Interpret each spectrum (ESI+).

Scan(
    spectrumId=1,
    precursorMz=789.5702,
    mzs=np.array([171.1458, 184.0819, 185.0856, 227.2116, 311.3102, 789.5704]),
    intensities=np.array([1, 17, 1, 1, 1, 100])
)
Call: Best ion formula, uncertain: C48H78NaO7+. This scan alone may not settle the call. RT 570 s.

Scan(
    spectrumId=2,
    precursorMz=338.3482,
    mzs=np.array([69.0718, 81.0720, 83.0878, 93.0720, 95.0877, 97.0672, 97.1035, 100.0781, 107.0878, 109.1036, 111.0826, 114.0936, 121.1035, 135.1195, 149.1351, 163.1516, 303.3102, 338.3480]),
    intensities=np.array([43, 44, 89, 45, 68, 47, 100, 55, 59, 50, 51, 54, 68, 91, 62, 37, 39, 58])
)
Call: Losses from the precursor: H2O + NH3 to 303.3102. Small ions: 121.1035 C9H13+, 114.0936 C6H12NO+, 111.0826 C7H11O+, 107.0878 C8H11+, 95.0877 C7H11+, 93.0720 C7H9+, 81.0720 C6H9+, 69.0718 C5H9+. RT 586 s.

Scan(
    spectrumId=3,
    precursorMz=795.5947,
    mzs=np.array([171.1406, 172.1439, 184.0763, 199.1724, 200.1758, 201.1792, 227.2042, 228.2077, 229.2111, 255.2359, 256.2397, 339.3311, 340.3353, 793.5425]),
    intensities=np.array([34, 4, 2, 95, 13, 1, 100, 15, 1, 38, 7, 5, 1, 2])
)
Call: [M+H]+ of C42H82O13; a weak lead is CCCCCCCCCCCC(=O)OCCOCCOCCOCCOCCOCCOCCOCCOCCOCCOC(=O)CCCCCCCCC or something close to it. Estimated probability 0.68. RT 597 s.
Peaks: m/z 339.3311 C22H43O2+ | m/z 255.2359 C16H31O2+ | m/z 227.2042 C14H27O2+ | m/z 199.1724 C12H23O2+ | m/z 171.1406 C10H19O2+
Chance of each structure for C42H82O13 [M+H]+: 0.68 CCCCCCCCCCCC(=O)OCCOCCOCCOCCOCCOCCOCCOCCOCCOCCOC(=O)CCCCCCCCC | 0.32 none of these

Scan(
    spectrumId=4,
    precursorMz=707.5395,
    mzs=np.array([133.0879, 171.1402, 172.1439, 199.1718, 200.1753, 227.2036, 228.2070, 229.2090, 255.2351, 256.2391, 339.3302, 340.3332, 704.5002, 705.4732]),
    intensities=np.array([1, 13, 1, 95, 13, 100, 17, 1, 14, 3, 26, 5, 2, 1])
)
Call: Best ion formula, uncertain: C38H75O11+. Estimated probability 0.54. RT 602 s.
Peaks: m/z 339.3302 C22H43O2+ | m/z 255.2351 C16H31O2+ | m/z 227.2036 C14H27O2+ | m/z 199.1718 C12H23O2+ | m/z 171.1402 C10H19O2+
Chance of each structure for C38H74O11 [M+H]+: 0.14 CCCCCCCCCCCCCC(=O)OCCOCCOCCOCCOCCOCCOCCOCCOC(=O)CCCCCCC (in silico) | 0.86 none of these

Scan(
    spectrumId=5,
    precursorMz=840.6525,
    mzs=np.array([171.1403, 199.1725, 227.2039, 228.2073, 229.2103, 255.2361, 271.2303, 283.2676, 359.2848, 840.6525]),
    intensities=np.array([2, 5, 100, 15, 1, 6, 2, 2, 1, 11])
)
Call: Likely CCCCCCCCCCCC(=O)OCCOCCOCCOCCOCCOCCOCCOCCOCCOCCOC(=O)CCCCCCCCCCC or a close isomer (C44H86O13, [M+NH4]+). Estimated probability 0.79. RT 625 s.
Peaks: m/z 840.6525 precursor | m/z 255.2361 C16H31O2+ | m/z 227.2039 C14H27O2+ | m/z 199.1725 C12H23O2+
Chance of each structure for C44H86O13 [M+NH4]+: 0.79 CCCCCCCCCCCC(=O)OCCOCCOCCOCCOCCOCCOCCOCCOCCOCCOC(=O)CCCCCCCCCCC | 0.21 none of these

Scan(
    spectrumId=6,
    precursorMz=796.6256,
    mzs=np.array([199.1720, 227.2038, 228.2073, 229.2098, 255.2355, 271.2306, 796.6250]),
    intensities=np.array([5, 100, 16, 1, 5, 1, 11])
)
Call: [M+NH4]+ of C42H82O12; a weak lead is CCCCCCCCCCCC(=O)OCCOCCOCCOCCOCCOCCOCCOCCOCCOC(=O)CCCCCCCCCCC or something close to it. Estimated probability 0.59. RT 627 s.
Peaks: m/z 796.6250 precursor | m/z 255.2355 C16H31O2+ | m/z 227.2038 C14H27O2+ | m/z 199.1720 C12H23O2+
Chance of each structure for C42H82O12 [M+NH4]+: 0.59 CCCCCCCCCCCC(=O)OCCOCCOCCOCCOCCOCCOCCOCCOCCOC(=O)CCCCCCCCCCC | 0.03 CCCCCCCCCCCCCC(=O)OCCOCCOCCOCCOCCOCCOCCOCCOCCOC(=O)CCCCCCCCC (in silico) | 0.38 none of these

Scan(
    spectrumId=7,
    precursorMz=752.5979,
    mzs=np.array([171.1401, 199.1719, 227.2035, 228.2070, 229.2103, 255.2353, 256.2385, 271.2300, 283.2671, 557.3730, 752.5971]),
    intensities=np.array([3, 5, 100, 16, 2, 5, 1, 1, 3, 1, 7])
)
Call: [M+NH4]+ of C40H78O11; a weak lead is CCCCCCCCCCCC(=O)OCCOCCOCCOCCOCCOCCOCCOCCOC(=O)CCCCCCCCCCC or something close to it. Class: Glycerolipids. Estimated probability 0.52. RT 631 s.
Peaks: m/z 752.5971 precursor | m/z 255.2353 C16H31O2+ | m/z 227.2035 C14H27O2+ | m/z 199.1719 C12H23O2+
Chance of each structure for C40H78O11 [M+NH4]+: 0.52 CCCCCCCCCCCC(=O)OCCOCCOCCOCCOCCOCCOCCOCCOC(=O)CCCCCCCCCCC | 0.06 CCCCCCCCCCCCCC(=O)OCCOCCOCCOCCOCCOCCOCCOCCOC(=O)CCCCCCCCC (in silico) | 0.42 none of these

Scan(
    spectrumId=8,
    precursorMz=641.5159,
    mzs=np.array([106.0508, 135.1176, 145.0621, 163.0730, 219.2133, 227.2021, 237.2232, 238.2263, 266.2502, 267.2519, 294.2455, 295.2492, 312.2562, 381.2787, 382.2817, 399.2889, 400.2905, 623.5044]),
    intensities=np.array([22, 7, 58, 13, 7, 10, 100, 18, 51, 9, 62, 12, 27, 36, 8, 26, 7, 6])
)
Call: Ion C36H69N2O7+, likely [M+H]+ of C36H68N2O7; structure open. This scan alone may not settle the call. Estimated probability 0.89. RT 639 s.
Peaks: m/z 623.5044 C36H67N2O6+ loss of H2O | m/z 399.2889 C21H39N2O5+ | m/z 381.2787 C21H37N2O4+ | m/z 312.2562 C18H34NO3+ | m/z 294.2455 C18H32NO2+ | m/z 266.2502 C17H32NO+ | m/z 237.2232 C16H29O+ | m/z 227.2021 C14H27O2+ | m/z 219.2133 C16H27+ | m/z 163.0730 C5H11N2O4+ | m/z 145.0621 C5H9N2O3+ | m/z 135.1176 C10H15+ | m/z 106.0508 C3H8NO3+
Chance of each structure for C36H68N2O7 [M+H]+: 0.17 Topostin D (D640), CCCCCCCCCCCCCC(CC(=O)NCC(=O)NC(CO)C(=O)O)OC(=O)CCCCCCCCCCCC(C)C | 0.16 CC(C)CCCCCCCCCCCC(=O)OC(CCCCCCCCCCC(C)C)CC(=O)NCC(=O)NC(CO)C(=O)O | 0.10 NAGlySer 15:0/16:0, CCCCCCCCCCCCCCC(=O)OC(CCCCCCCC)CCCCCCC(=O)NCC(=O)NC(CO)C(=O)O | 0.57 none of these

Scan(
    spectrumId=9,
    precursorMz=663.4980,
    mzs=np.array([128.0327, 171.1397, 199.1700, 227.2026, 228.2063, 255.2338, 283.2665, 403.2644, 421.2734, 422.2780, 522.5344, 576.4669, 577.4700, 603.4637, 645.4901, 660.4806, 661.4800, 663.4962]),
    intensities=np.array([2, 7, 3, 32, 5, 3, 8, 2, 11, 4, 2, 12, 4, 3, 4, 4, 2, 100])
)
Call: [M+Na]+ of C36H68N2O7; a weak lead is Topostin D (D640), CCCCCCCCCCCCCC(CC(=O)NCC(=O)NC(CO)C(=O)O)OC(=O)CCCCCCCCCCCC(C)C or something close to it. This scan alone may not settle the call. Estimated probability 0.52. RT 641 s.
Peaks: m/z 663.4962 precursor | m/z 645.4901 C36H66N2NaO6+ loss of H2O | m/z 603.4637 C35H64NaO6+ loss of CH4N2O | m/z 421.2734 C21H38N2NaO5+ | m/z 283.2665 C18H35O2+ | m/z 255.2338 C16H31O2+ | m/z 227.2026 C14H27O2+ | m/z 199.1700 C12H23O2+ | m/z 171.1397 C10H19O2+ | m/z 128.0327 C3H7NNaO3+
Chance of each structure for C36H68N2O7 [M+Na]+: 0.30 CC(C)CCCCCCCCCCCC(=O)OC(CCCCCCCCCCC(C)C)CC(=O)NCC(=O)NC(CO)C(=O)O | 0.10 Topostin D (D640), CCCCCCCCCCCCCC(CC(=O)NCC(=O)NC(CO)C(=O)O)OC(=O)CCCCCCCCCCCC(C)C | 0.04 NAGlySer 15:0/16:0, CCCCCCCCCCCCCCC(=O)OC(CCCCCCCC)CCCCCCC(=O)NCC(=O)NC(CO)C(=O)O | 0.03 CC(C)CCCCCCCCCCCC(CC(=O)NCC(=O)NC(CO)C(=O)O)OC(=O)CCCCCCCCCCC(C)C (in silico) | 0.53 none of these

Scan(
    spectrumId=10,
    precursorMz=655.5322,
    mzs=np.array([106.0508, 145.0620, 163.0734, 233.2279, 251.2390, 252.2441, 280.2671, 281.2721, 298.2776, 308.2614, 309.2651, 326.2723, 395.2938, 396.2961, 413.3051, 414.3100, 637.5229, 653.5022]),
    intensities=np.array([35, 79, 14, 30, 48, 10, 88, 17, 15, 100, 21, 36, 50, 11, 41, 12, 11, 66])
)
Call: Ion C37H71N2O7+, likely [M+H]+ of C37H70N2O7; structure open. Class: Carboxylic acids and derivatives. This scan alone may not settle the call. Estimated probability 0.93. RT 650 s.
Peaks: m/z 637.5229 C37H69N2O6+ loss of H2O | m/z 413.3051 C22H41N2O5+ | m/z 395.2938 C22H39N2O4+ | m/z 326.2723 C19H36NO3+ | m/z 308.2614 C19H34NO2+ | m/z 298.2776 C18H36NO2+ | m/z 280.2671 C18H34NO+ | m/z 251.2390 C17H31O+ | m/z 233.2279 C17H29+ | m/z 163.0734 C5H11N2O4+ | m/z 145.0620 C5H9N2O3+ | m/z 106.0508 C3H8NO3+
Chance of each structure for C37H70N2O7 [M+H]+: 0.44 CC(C)CCCCCCCCCCCC(=O)OC(CCCCCCCCCCCC(C)C)CC(=O)NCC(=O)NC(CO)C(=O)O | 0.05 NAGlySer 15:0/17:0, CCCCCCCCCCCCCCC(=O)OC(CCCCCCCC)CCCCCCCC(=O)NCC(=O)NC(CO)C(=O)O | 0.51 none of these

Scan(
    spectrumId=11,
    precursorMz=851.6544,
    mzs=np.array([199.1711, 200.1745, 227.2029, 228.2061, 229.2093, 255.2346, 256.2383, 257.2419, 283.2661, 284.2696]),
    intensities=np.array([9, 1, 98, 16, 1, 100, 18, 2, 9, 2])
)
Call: Best ion formula, uncertain: C46H91O13+. Another ion of the same compound would help confirm this. Estimated probability 0.74. RT 653 s.
Peaks: m/z 283.2661 C18H35O2+ | m/z 255.2346 C16H31O2+ | m/z 227.2029 C14H27O2+ | m/z 199.1711 C12H23O2+

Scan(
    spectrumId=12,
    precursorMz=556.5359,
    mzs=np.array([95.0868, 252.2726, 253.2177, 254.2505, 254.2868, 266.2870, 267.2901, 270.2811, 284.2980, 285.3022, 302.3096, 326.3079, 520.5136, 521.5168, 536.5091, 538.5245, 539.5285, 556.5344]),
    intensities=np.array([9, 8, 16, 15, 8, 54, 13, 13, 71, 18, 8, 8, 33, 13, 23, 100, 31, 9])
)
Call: Probably Cer 34:0;O3, C34H69NO4, as [M+H]+. Estimated probability 0.85. RT 655 s.
Peaks: m/z 556.5344 precursor | m/z 538.5245 C34H68NO3+ loss of H2O | m/z 520.5136 C34H66NO2+ loss of 2 H2O | m/z 326.3079 C20H40NO2+ | m/z 302.3096 C18H40NO2+ | m/z 284.2980 C18H38NO+ | m/z 270.2811 C17H36NO+ | m/z 266.2870 C18H36N+ | m/z 254.2868 C17H36N+ | m/z 254.2505 C16H32NO+ | m/z 253.2177 C16H29O2+ | m/z 252.2726 C17H34N+ | m/z 95.0868 C7H11+

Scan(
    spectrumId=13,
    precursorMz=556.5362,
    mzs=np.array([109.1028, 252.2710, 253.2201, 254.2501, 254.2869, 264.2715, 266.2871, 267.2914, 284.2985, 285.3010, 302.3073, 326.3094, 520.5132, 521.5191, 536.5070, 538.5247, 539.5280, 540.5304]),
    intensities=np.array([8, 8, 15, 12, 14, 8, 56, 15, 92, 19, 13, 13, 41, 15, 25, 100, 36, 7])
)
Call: Probably Cer 34:0;O3, C34H69NO4, as [M+H]+. This scan alone may not settle the call. Estimated probability 0.81. RT 656 s.
Peaks: m/z 538.5247 C34H68NO3+ loss of H2O | m/z 520.5132 C34H66NO2+ loss of 2 H2O | m/z 326.3094 C20H40NO2+ | m/z 302.3073 C18H40NO2+ | m/z 284.2985 C18H38NO+ | m/z 266.2871 C18H36N+ | m/z 264.2715 C18H34N+ | m/z 254.2869 C17H36N+ | m/z 254.2501 C16H32NO+ | m/z 253.2201 C16H29O2+ | m/z 252.2710 C17H34N+ | m/z 109.1028 C8H13+

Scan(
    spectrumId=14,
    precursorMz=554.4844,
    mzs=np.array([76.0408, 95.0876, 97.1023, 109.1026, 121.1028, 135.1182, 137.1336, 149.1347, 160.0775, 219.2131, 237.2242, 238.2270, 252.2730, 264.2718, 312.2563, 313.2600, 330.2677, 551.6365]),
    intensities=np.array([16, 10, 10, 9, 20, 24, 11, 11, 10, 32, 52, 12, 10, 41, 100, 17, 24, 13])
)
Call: Small ions: 149.1347 C11H17+, 137.1336 C10H17+, 135.1182 C10H15+, 121.1028 C9H13+, 109.1026 C8H13+, 97.1023 C7H13+, 95.0876 C7H11+, 76.0408 C2H6NO2+. Ranked ion formulas (unconfirmed): C33H64NO5+, score 0.43. RT 663 s.

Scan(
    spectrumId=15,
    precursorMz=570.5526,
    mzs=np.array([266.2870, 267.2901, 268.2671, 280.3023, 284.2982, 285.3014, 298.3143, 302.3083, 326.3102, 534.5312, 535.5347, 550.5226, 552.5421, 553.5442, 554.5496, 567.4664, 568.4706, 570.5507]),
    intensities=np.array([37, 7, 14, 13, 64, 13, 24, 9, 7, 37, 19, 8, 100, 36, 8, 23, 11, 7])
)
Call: Tentatively the lipid Cer 35:0;O3 (C35H71NO4, [M+H]+). Estimated probability 0.51. RT 670 s.
Peaks: m/z 570.5507 precursor | m/z 552.5421 C35H70NO3+ loss of H2O | m/z 534.5312 C35H68NO2+ loss of 2 H2O | m/z 326.3102 C20H40NO2+ | m/z 302.3083 C18H40NO2+ | m/z 298.3143 C19H40NO+ | m/z 284.2982 C18H38NO+ | m/z 280.3023 C19H38N+ | m/z 268.2671 C17H34NO+ | m/z 266.2870 C18H36N+

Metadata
Source: Homo sapiens
Instrument: maXis
Preparation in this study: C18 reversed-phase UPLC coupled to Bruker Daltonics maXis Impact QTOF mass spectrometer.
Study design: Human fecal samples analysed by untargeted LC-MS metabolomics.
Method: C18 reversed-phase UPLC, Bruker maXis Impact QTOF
Material: feces
Data set: ONR - Human- QTOF
